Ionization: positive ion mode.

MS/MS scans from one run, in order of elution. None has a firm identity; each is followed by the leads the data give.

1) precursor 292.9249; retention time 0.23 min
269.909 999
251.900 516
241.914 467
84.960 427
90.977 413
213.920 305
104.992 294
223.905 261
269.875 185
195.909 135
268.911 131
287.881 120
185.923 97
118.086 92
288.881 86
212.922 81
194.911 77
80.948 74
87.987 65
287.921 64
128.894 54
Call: Likely inorganic or metal-containing ion.

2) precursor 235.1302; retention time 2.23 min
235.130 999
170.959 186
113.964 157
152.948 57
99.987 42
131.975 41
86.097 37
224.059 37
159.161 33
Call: Not annotated.

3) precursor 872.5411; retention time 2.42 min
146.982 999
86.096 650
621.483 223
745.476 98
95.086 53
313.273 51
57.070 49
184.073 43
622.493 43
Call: No annotation.
